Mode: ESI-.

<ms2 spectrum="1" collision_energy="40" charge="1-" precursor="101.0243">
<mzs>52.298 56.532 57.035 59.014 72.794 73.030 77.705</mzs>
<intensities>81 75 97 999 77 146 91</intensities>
<ion>"" "" "C3H5O- loss of CO2" "C2H3O2- loss of C2H2O" "" "C3H5O2- loss of CO" ""</ion>
</ms2>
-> Ion C4H5O3-, likely [M-H]- of C4H6O3; structure open. Retention 14.5 min.
Chance of each structure for C4H6O3 [M-H]-: Acetic anhydride, CC(=O)OC(C)=O: 20%; 3,4-dihydroxybut-3-en-2-one, CC(=O)C(O)=CO: 17%; Methyl pyruvate, COC(=O)C(C)=O: 4%; other: 59%

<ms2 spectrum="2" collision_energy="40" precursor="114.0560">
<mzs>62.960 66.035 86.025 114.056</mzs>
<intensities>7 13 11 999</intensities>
<ion>"" "C4H4N- loss of CH4O2" "C3H4NO2- loss of C2H4" "C5H8NO2- precursor"</ion>
</ms2>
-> Ion C5H8NO2-, likely [M-H]- of C5H9NO2; structure open. Retention 14.7 min.

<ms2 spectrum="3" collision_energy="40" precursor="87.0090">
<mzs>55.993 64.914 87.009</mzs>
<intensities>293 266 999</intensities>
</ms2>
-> Tentative composition C3H3O3-. Another ion of the same compound would help confirm this. Retention 14.8 min.

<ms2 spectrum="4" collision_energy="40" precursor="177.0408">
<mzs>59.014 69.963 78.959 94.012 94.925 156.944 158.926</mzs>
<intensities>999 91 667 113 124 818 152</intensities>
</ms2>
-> Tentative composition C6H9O6-. Some main peaks are unassigned, so the spectrum may be mixed. The spectrum may be mixed. Retention 14.8 min.

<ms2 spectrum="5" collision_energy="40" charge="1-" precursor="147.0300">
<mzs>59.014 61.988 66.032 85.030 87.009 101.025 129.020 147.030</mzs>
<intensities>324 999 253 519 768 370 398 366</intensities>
<ion>"C2H3O2- loss of C3H4O3" "" "" "C4H5O2- loss of CH2O3" "C3H3O3- loss of C2H4O2" "C4H5O3- loss of CH2O2" "C5H5O4- loss of H2O" "C5H7O5- precursor"</ion>
</ms2>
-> Ion formula C5H7O5-; adduct and structure open. Retention 15.0 min.

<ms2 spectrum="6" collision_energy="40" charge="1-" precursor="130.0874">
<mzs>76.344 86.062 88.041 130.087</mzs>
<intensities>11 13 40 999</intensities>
<ion>"" "C4H8NO- loss of C2H4O" "C3H6NO2- loss of C3H6" "C6H12NO2- precursor"</ion>
</ms2>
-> Ion formula C6H12NO2-; adduct and structure open. Likely class: Carboxylic acids and derivatives. Retention 15.1 min.

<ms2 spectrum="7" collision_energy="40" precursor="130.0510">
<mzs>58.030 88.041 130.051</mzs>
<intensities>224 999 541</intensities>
<ion>"C2H4NO- loss of C3H4O2" "C3H6NO2- loss of C2H2O" "C5H8NO3- precursor"</ion>
</ms2>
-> Tentatively N-acetylalanine, CC(=O)NC(C)C(=O)O or a related isomer (C5H9NO3, [M-H]-). Likely class: Carboxylic acids and derivatives. The spectrum may be mixed. Retention 15.3 min.
Chance of each structure for C5H9NO3 [M-H]-: N-acetylalanine, CC(=O)NC(C)C(=O)O: 26%; N-Acetyl-beta-alanine, CC(=O)NCCC(=O)O: 17%; other: 57%

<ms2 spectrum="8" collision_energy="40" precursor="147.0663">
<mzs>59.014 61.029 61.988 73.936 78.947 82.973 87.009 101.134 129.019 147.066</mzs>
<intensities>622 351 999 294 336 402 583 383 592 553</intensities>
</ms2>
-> Ion formula C6H11O4-; adduct and structure open. Some main peaks are unassigned, so the spectrum may be mixed. The spectrum may be mixed. Retention 15.3 min.

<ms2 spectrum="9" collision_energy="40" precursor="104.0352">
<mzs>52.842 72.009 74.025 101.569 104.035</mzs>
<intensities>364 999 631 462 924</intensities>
<ion>"" "C2H2NO2- loss of CH4O" "C2H4NO2- loss of CH2O" "" "C3H6NO3- precursor"</ion>
</ms2>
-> Tentatively SERINE, NC(CO)C(=O)O or a related isomer (C3H7NO3, [M-H]-). Likely class: Carboxylic acids and derivatives. Retention 15.4 min.
Chance of each structure for C3H7NO3 [M-H]-: SERINE, NC(CO)C(=O)O: 44%; other: 56%

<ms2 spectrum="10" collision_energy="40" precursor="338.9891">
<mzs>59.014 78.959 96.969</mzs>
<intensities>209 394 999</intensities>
<ion>"C2H3O2-" "O3P-" "H2O4P-"</ion>
</ms2>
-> Ion C6H13O12P2-, likely [M-H]- of C6H14O12P2; structure open. Likely class: Organooxygen compounds. Retention 15.5 min.
Chance of each structure for C6H14O12P2 [M-H]-: 1,6-di-O-phosphono-fructose, O=C(COP(=O)(O)O)C(O)C(O)C(O)COP(=O)(O)O: 23%; Fosfructose, O=P(O)(O)OCC1OC(O)(COP(=O)(O)O)C(O)C1O: 11%; Glucose-1,6-diphosphate, O=P(O)(O)OCC1OC(OP(=O)(O)O)C(O)C(O)C1O: 9%; Fructose 2,6-bisphosphate, O=P(O)(O)OCC1OC(CO)(OP(=O)(O)O)C(O)C1O: 5%; other: 52%

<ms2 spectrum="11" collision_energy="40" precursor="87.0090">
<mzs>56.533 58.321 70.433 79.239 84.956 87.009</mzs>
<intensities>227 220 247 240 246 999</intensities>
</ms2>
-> Tentative composition C3H3O3-. Another ion of the same compound would help confirm this. Some main peaks are unassigned, so the spectrum may be mixed. Retention 15.8 min.

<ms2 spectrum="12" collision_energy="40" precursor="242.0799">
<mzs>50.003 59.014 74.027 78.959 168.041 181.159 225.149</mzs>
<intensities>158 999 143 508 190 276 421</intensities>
<ion>"" "C2H3O2-" "" "O3P-" "" "" ""</ion>
</ms2>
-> Ion formula C7H17NO6P-; adduct and structure open. A better scan would help confirm this. Retention 15.8 min.

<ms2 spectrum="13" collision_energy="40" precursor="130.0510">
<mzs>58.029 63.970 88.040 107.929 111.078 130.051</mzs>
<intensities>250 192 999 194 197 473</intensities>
<ion>"C2H4NO- loss of C3H4O2" "" "C3H6NO2- loss of C2H2O" "" "" "C5H8NO3- precursor"</ion>
</ms2>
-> Tentatively N-acetylalanine, CC(=O)NC(C)C(=O)O or a related isomer (C5H9NO3, [M-H]-). Likely class: Carboxylic acids and derivatives. The spectrum may be mixed. Retention 15.9 min.
Chance of each structure for C5H9NO3 [M-H]-: N-acetylalanine, CC(=O)NC(C)C(=O)O: 48%; 2-(1-hydroxyethenylamino)propanoic acid, C=C(O)NC(C)C(=O)O: 21%; N-Acetyl-beta-alanine, CC(=O)NCCC(=O)O: 13%; other: 18%

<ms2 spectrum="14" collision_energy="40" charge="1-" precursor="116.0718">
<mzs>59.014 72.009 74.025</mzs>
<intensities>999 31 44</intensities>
<ion>"C2H3O2- loss of C3H7N" "" "C2H4NO2- loss of C3H6"</ion>
</ms2>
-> Ion formula C5H10NO2-; adduct and structure open. Retention 16.0 min.

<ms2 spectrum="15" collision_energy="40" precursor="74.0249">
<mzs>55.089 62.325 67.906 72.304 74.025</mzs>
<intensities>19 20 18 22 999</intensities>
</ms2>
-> Tentative composition C2H4NO2-. A better scan would help confirm this. Retention 16.5 min.

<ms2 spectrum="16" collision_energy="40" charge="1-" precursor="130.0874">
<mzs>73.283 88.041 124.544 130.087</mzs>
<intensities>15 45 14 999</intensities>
<ion>"" "C3H6NO2- loss of C3H6" "" "C6H12NO2- precursor"</ion>
</ms2>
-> Ion formula C6H12NO2-; adduct and structure open. A better scan would help confirm this. Retention 17.1 min.

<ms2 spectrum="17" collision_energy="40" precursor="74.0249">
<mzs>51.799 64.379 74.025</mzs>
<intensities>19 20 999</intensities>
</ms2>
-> Ion formula C2H4NO2-; adduct and structure open. Possibly formed in the source. Retention 17.3 min.

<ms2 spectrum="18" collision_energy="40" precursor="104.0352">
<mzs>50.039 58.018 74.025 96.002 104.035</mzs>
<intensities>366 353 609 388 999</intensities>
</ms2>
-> Ion C3H6NO3-, likely [M-H]- of C3H7NO3; structure open. Retention 17.5 min.

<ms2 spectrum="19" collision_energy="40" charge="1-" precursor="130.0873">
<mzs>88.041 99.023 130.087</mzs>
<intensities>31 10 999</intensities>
<ion>"C3H6NO2- loss of C3H6" "" "C6H12NO2- precursor"</ion>
</ms2>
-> Ion formula C6H12NO2-; adduct and structure open. A better scan would help confirm this. Retention 17.5 min.

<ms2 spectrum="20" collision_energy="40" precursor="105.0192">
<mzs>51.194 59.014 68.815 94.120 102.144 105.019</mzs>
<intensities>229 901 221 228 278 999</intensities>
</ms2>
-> Ion formula C3H5O4-; adduct and structure open. A better scan would help confirm this. Retention 17.6 min.

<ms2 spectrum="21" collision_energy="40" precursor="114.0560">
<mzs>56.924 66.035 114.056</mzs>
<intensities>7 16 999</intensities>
<ion>"" "C4H4N- loss of CH4O2" "C5H8NO2- precursor"</ion>
</ms2>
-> Ion C5H8NO2-, likely [M-H]- of C5H9NO2; structure open. A better scan would help confirm this. Retention 17.7 min.
Chance of each structure for C5H9NO2 [M-H]-: N-Allylglycine, C=CCNCC(=O)O: 9%; 2-methylprop-2-enylcarbamic acid, C=C(C)CNC(=O)O: 3%; cyclobutylcarbamic acid, O=C(O)NC1CCC1: 3%; other: 85%

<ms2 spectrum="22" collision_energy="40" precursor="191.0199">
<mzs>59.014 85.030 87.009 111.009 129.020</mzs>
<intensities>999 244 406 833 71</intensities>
<ion>"C2H3O2-" "C4H5O2-" "C3H3O3-" "C5H3O3- loss of CH4O4" "C5H5O4- loss of CH2O3"</ion>
</ms2>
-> Tentatively Citric acid, O=C(O)CC(O)(CC(=O)O)C(=O)O or a related isomer (C6H8O7, [M-H]-). Retention 18.0 min.
Chance of each structure for C6H8O7 [M-H]-: Citric acid, O=C(O)CC(O)(CC(=O)O)C(=O)O: 48%; 2-(dioxiran-3-ylmethyl)-2-hydroxybutanedioic acid, O=C(O)CC(O)(CC1OO1)C(=O)O: 10%; Glucaro-1,4-lactone, O=C1OC(C(O)C(=O)O)C(O)C1O: 9%; other: 33%

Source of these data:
Sample origin: Homo sapiens
Mass spectrometer: Thermo Q Exactive Plus Orbitrap
Study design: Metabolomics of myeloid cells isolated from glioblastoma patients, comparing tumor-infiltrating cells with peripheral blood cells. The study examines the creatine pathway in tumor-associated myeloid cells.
Material: tumor-infiltrating myeloid cells
Clinical group: glioblastoma
Sample: treatment: Tumor; chromatography: HILIC; Water''s Xbridge amide (100 x 3mm, 3.5 um)
Title: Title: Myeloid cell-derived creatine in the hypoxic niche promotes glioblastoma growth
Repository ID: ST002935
